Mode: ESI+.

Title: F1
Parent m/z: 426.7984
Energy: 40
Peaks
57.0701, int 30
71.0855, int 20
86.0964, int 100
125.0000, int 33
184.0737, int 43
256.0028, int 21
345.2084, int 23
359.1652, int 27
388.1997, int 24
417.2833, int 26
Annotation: Fragments with one fitting formula: 86.0964 C5H12N+, 71.0855 C5H11+, 57.0701 C4H9+. No formula scored well. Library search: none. The spectrum may be mixed. Retention time: 12.8 min.

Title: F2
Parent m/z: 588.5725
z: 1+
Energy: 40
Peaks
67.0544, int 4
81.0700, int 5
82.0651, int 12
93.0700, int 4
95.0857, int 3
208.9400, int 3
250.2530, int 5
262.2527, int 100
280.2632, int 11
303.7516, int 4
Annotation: A weak lead: Cer 39:2;O2, C39H75NO3, [M+H-H2O]+. (p = 0.65). Retention time: 12.8 min.

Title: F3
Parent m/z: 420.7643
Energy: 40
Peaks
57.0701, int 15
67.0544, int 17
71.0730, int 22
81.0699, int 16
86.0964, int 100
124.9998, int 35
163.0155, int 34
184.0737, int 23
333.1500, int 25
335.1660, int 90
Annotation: Reads as multiply charged ion. Another ion of the same compound would help confirm this. (p = 0.90) The spectrum may be mixed. Retention time: 12.8 min.

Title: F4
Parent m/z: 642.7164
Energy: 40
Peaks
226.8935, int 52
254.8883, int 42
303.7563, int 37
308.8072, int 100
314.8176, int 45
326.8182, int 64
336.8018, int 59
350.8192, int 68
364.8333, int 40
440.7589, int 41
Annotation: Reads as inorganic or metal-containing ion. (p = 0.80) The spectrum may be mixed. Retention time: 12.8 min.

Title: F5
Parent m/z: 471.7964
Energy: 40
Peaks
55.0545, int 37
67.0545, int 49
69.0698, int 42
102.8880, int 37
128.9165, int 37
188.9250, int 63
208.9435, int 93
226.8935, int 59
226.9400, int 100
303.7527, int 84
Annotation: Reads as inorganic or metal-containing ion. (p = 0.65). Retention time: 12.8 min.

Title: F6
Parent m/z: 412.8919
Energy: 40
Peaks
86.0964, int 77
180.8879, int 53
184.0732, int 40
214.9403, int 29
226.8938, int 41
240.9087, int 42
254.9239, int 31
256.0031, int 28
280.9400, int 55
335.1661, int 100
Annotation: Fragments with one fitting formula: 86.0964 C5H12N+. No formula scored well. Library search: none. The spectrum may be mixed. Retention time: 12.8 min.

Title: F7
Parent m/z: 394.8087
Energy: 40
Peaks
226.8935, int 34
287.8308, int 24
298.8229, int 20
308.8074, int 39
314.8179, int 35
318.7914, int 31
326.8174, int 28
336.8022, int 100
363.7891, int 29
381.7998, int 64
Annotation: Reads as inorganic or metal-containing ion. (p = 0.80). Retention time: 12.8 min.

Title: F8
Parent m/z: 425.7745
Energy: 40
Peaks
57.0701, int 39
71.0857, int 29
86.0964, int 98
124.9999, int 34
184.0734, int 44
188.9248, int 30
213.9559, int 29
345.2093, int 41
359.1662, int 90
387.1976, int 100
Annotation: Reads as multiply charged ion. Another ion of the same compound would help confirm this. (p = 0.90) The spectrum may be mixed. Retention time: 12.9 min.

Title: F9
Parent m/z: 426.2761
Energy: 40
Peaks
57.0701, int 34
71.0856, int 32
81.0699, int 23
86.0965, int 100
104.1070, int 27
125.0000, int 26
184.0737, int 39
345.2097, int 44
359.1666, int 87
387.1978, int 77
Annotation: Fragments with one fitting formula: 104.1070 C5H14NO+, 86.0965 C5H12N+, 81.0699 C6H9+, 71.0856 C5H11+, 57.0701 C4H9+. No formula scored well. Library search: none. The spectrum may be mixed. Retention time: 12.9 min.

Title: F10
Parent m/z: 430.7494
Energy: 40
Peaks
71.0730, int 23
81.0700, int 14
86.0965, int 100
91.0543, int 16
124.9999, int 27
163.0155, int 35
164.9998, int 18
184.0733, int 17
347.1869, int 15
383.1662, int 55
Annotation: Reads as multiply charged ion. Another ion of the same compound would help confirm this. (p = 0.90). Retention time: 12.9 min.

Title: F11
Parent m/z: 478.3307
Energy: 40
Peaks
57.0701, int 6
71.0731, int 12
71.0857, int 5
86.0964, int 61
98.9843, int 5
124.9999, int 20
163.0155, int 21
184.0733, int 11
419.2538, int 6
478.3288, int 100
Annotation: Fragment formulas: 163.0155 C5H8O4P+, 124.9999 C2H6O4P+, 86.0964 C5H12N+, 57.0701 C4H9+. Probably LPC 16:0, C24H50NO7P, as [M+H-H2O]+. (p = 0.79). Retention time: 12.9 min.

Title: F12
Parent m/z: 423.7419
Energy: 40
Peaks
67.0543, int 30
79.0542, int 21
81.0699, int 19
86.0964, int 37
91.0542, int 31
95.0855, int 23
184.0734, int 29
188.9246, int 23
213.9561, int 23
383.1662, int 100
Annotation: Reads as multiply charged ion. Another ion of the same compound would help confirm this. (p = 0.90) The spectrum may be mixed. Retention time: 12.9 min.

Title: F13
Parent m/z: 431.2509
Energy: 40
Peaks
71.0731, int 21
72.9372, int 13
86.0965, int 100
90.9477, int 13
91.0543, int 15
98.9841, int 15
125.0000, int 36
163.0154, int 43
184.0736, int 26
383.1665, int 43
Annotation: Fragments with one fitting formula: 91.0543 C7H7+, 86.0965 C5H12N+. No formula scored well. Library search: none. The spectrum may be mixed. Retention time: 12.9 min.

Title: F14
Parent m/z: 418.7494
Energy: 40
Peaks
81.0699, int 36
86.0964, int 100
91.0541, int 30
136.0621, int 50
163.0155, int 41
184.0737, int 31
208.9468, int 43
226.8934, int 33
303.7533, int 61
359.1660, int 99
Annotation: Fragments with one fitting formula: 91.0541 C7H7+, 86.0964 C5H12N+, 81.0699 C6H9+. No formula scored well. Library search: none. The spectrum may be mixed. Retention time: 12.9 min.

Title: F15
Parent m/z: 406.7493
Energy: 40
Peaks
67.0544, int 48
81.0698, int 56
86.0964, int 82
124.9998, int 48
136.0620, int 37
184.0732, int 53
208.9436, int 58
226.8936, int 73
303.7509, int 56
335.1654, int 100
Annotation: Fragments with one fitting formula: 136.0620 C5H6N5+, 86.0964 C5H12N+, 81.0698 C6H9+, 67.0544 C5H7+. No formula scored well. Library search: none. The spectrum may be mixed. Retention time: 12.9 min.

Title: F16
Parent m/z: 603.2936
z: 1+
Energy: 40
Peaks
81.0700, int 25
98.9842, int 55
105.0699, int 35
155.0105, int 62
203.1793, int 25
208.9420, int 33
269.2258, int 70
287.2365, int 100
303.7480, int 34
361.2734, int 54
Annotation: Fragments with one fitting formula: 105.0699 C8H9+, 81.0700 C6H9+. Ranked ion formulas (unconfirmed): C29H48O11P+ (score 0.24, explains 78%). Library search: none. Retention time: 12.9 min.

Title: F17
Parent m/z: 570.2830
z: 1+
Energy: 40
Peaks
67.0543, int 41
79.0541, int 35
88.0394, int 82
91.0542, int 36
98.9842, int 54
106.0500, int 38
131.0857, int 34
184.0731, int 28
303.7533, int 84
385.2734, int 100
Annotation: A weak lead: LPS 22:6, C28H44NO9P, [M+H]+. This spectrum alone may not be enough to confirm it. (p = 0.54). Retention time: 12.9 min.

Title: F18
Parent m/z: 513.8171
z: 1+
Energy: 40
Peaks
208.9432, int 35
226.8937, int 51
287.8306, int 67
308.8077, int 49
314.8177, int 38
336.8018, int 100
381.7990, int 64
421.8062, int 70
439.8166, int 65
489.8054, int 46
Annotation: Reads as inorganic or metal-containing ion. (p = 0.80). Retention time: 13.0 min.

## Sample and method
Organism: Homo sapiens
Instrument: Thermo Q Exactive HF-X Orbitrap
Sample metadata: material: monocytes (cultured cells); method: reversed phase C18, positive mode; treatment: beta-glucan; chromatography: Reversed phase; ACQUITY UPLC BEH C18 (100 x 2.1mm,1.7um)
Study: Lactate activates trained immunity by fueling the tricarboxylic acid cycle and regulating histone lactylation
Accession: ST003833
